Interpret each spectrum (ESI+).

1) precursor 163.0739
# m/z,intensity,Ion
103.0512,8,
105.0342,71,C7H5O+ loss of C3H6O
127.0944,5,
131.0571,7,
163.0761,100,C10H11O2+ precursor
What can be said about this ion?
C10H11O2+; most likely C10H10O2 as [M+H]+. No structure assigned. A better scan would help confirm this. Elutes at 4.0 min.
Chance of each structure for C10H10O2 [M+H]+: 28% Benzoylacetone, CC(=O)CC(=O)c1ccccc1; 9% Allyl benzoate, C=CCOC(=O)c1ccccc1; 5% 2-(methoxymethyl)-1-benzofuran, COCc1cc2ccccc2o1; 58% not listed

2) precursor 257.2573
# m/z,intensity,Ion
89.0569,5,
101.0189,4,
106.0390,4,
123.0802,4,C8H11O+
129.0540,3,
129.0861,4,
161.0624,3,
163.0723,6,
164.0768,5,
178.0517,4,
201.1908,3,
212.1998,65,C13H26NO+ loss of C2H7N
213.2003,15,
213.7539,2,
215.1759,4,
221.1827,4,
229.1178,4,
239.1325,8,
241.1520,4,
255.2298,3,
257.2572,100,C15H33N2O+ precursor
Best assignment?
[M+H]+ of C15H32N2O, probably N-[3-(dimethylamino)propyl]decanamide, CCCCCCCCCC(=O)NCCCN(C)C. Class: Fatty Acyls. A better scan would help confirm this. Elutes at 4.0 min.
Chance of each structure for C15H32N2O [M+H]+: 73% N-[3-(dimethylamino)propyl]decanamide, CCCCCCCCCC(=O)NCCCN(C)C; 27% not listed

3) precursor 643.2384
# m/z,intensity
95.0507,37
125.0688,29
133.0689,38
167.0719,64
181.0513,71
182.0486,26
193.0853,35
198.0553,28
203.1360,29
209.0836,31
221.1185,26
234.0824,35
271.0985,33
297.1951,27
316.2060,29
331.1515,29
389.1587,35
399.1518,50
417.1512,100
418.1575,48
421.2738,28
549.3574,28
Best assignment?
The ion is C33H39O13+. A better scan would help confirm this. Elutes at 4.1 min.

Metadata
Source: Homo sapiens
Mass spectrometer: maXis
Preparation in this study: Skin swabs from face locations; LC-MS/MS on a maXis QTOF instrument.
Treatment: Colgate facial cleanser
Material: facial skin swab
Time: day 1, 4 hours after first use
Title: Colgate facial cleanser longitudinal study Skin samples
Keywords: Facial cleanser, skin, temporal
